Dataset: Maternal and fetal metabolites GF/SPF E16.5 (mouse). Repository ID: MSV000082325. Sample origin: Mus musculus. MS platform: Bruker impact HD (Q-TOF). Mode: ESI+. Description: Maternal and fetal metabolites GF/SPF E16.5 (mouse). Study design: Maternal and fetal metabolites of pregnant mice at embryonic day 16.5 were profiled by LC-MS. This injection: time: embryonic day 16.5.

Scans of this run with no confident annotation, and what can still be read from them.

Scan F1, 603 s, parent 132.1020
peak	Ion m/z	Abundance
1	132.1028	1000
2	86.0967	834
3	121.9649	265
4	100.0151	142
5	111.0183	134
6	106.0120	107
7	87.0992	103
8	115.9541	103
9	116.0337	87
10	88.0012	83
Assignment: Likely formula C6H13NO2 ([M+H]+, ion C6H14NO2+).

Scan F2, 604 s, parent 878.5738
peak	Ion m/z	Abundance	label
1	184.0730	1000	C5H15NO4P+
2	878.5738	260	C52H81NO8P+ precursor
3	185.0779	51
Assignment: Tentative composition C52H81NO8P+. Class: Glycerophospholipids. Confidence 0.79.

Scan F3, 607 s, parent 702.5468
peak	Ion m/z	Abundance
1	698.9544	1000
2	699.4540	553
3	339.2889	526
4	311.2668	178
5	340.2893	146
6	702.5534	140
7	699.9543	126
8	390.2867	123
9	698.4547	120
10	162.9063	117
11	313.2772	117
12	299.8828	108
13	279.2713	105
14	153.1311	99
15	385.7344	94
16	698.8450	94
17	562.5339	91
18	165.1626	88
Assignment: Tentative composition C39H77NO7P+. This scan alone may not settle the call. Much of the strong signal is not assigned to this ion.

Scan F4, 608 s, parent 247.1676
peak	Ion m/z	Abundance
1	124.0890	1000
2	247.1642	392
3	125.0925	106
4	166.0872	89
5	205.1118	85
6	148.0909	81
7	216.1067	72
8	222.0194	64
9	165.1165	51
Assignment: Composition C12H19N6+; not identified further. This scan alone may not settle the call. Much of the strong signal is not assigned to this ion.

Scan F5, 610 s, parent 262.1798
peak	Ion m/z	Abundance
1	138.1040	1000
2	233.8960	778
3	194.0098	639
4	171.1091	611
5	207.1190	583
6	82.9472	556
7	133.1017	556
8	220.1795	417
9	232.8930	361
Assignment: Tentative composition C16H24NO2+.

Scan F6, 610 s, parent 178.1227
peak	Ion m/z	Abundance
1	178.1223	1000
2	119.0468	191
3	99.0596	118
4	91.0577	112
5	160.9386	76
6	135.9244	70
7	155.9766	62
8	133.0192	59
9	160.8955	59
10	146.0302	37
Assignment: Tentative composition C11H16NO+.

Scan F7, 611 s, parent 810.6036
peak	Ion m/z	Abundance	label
1	184.0732	1000	C5H15NO4P+
2	810.6017	485	C46H85NO8P+ precursor
3	207.9990	150	C5H7NO6P+
4	627.5396	95
5	628.5397	91
6	86.0964	85	C5H12N+
7	752.5350	85
8	629.5485	82	C41H73O4+ (C5H12NO4P lost)
9	751.5196	77	C43H76O8P+ (C3H9N lost)
10	185.0743	55
11	807.5800	52
12	163.1556	43
13	558.6905	43
14	627.4667	43
15	808.5910	43
Assignment: Likely formula C46H84NO8P ([M+H]+, ion C46H85NO8P+). Class: Glycerophospholipids. Confidence 0.94.

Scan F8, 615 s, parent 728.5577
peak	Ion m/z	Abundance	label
1	184.0735	1000	C5H15NO4P+
2	339.2885	525	C21H39O3+
3	728.5604	336	C41H79NO7P+ precursor
4	390.2838	221
5	588.5507	102
6	587.5433	86
7	308.3046	75
8	462.2986	62	C23H45NO6P+
9	391.2757	61
10	121.1008	60	C9H13+
11	109.1037	53
12	86.1073	51
13	340.2985	51	C24H38N+
14	182.8997	44
15	124.9992	43	C2H6O4P+
16	463.2985	40
Assignment: Tentative composition C41H79NO7P+. Class: Glycerophospholipids. Confidence 0.75.

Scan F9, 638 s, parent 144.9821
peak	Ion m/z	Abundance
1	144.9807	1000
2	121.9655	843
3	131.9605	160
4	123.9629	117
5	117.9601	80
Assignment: Reads as inorganic or metal-containing ion. Confidence 0.80.

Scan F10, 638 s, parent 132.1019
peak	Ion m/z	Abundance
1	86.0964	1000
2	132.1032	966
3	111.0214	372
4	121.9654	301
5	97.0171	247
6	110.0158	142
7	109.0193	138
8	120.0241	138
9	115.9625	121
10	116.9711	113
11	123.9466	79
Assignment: Losses from the precursor: CH2O2 to 86.0964. By mass alone: 86.0964 C5H12N+. Often a marker: 86.0964 (leucine or isoleucine immonium); isomers are possible.

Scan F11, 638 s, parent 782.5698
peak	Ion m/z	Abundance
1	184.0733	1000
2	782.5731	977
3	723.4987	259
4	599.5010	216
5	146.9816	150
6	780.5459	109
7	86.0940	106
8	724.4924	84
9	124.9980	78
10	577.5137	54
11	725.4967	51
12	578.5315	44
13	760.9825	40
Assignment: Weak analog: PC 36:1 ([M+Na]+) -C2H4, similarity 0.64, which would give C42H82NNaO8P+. Losses from the precursor: C3H9N to 723.4987.

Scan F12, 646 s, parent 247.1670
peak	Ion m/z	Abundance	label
1	124.0875	1000	C6H10N3+ (C6H9N3 lost)
2	247.1659	502	C12H19N6+ precursor
3	149.0918	72
4	165.1086	46
Assignment: Tentative composition C12H19N6+. This scan alone may not settle the call. Confidence 0.73.

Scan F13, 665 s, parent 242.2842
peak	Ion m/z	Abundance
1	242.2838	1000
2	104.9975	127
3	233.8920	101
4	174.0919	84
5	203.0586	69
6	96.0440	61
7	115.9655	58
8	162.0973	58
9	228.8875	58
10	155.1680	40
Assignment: Composition C16H36N+; not identified further.

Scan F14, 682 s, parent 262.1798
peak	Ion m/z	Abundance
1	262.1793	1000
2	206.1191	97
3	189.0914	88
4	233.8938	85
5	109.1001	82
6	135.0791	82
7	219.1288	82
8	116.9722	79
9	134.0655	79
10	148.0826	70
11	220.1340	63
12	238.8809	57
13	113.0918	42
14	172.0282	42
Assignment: Likely formula C16H23NO2 ([M+H]+, ion C16H24NO2+).

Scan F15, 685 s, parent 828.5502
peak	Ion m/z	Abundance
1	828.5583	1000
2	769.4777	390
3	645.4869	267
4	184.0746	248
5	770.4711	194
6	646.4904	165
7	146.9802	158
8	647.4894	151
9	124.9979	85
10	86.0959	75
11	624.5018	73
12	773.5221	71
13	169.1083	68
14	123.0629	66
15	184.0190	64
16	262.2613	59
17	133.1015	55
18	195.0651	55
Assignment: Losses from the precursor: C3H9N to 769.4777. By mass alone: 133.1015 C10H13+, 86.0959 C5H12N+.

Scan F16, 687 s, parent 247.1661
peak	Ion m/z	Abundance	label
1	124.0875	1000	C6H10N3+ (C6H9N3 lost)
2	247.1647	266	C12H19N6+ precursor
3	189.1133	253	C10H13N4+ (C2H6N2 lost)
4	80.9489	218
5	125.0909	192
6	107.9671	138
7	148.0892	87
8	80.9325	80
9	148.0699	80
10	135.0023	70
11	200.9891	70
12	205.9357	70
13	206.1386	61	C10H16N5+ (C2H3N lost)
14	218.0938	58
15	206.9810	48
Assignment: Tentative composition C12H19N6+. This scan alone may not settle the call. Confidence 0.73.

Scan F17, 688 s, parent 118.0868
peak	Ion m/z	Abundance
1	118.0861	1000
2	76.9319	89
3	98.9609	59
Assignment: Tentative composition C5H12NO2+. This scan alone may not settle the call.

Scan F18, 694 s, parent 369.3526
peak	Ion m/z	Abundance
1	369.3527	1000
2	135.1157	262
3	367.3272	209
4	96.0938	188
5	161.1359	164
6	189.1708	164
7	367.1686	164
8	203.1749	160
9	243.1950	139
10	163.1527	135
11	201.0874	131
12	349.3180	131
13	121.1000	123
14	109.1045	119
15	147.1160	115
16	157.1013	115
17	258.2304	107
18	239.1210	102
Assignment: Composition C27H45+; not identified further. This scan alone may not settle the call.

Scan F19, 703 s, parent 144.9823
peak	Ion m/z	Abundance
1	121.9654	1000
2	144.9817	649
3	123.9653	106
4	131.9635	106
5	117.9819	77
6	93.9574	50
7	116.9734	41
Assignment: Reads as inorganic or metal-containing ion. Confidence 0.80.

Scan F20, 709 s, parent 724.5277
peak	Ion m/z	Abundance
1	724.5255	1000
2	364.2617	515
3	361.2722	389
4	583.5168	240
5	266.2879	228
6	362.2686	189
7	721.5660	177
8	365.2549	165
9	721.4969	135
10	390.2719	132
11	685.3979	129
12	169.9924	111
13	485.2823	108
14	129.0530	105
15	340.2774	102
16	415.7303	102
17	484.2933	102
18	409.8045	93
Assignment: Tentative composition C41H75NO7P+.

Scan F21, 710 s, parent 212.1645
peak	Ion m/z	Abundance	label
1	130.0859	1000	C6H12NO2+ (C6H10 lost)
2	212.1649	758	C12H22NO2+ precursor
3	128.9271	123
4	95.0915	118
5	129.0489	114
6	195.1304	109
7	122.9828	100
8	170.1869	81
Assignment: Likely formula C12H21NO2 ([M+H]+, ion C12H22NO2+). Confidence 0.87.

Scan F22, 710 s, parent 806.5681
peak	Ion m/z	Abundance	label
1	184.0725	1000	C5H15NO4P+
2	806.5732	305	C46H81NO8P+ precursor
3	185.0795	52	C9H13O4+
4	124.9996	48	C2H6O4P+
Assignment: Likely formula C46H80NO8P ([M+H]+, ion C46H81NO8P+). Class: Glycerophospholipids. This scan alone may not settle the call. Confidence 0.85.

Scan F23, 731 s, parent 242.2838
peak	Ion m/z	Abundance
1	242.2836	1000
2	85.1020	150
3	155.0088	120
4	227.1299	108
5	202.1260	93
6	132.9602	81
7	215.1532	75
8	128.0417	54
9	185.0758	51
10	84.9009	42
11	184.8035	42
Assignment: Composition C16H36N+; not identified further.

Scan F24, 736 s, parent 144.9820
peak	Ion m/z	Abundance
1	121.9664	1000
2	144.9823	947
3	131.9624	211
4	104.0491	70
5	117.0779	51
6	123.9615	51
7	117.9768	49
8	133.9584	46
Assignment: Reads as inorganic or metal-containing ion. Confidence 0.80.

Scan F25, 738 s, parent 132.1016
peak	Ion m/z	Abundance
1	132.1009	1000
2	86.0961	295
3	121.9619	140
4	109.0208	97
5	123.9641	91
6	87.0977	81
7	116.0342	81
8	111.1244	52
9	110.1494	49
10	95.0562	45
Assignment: Likely formula C6H13NO2 ([M+H]+, ion C6H14NO2+).
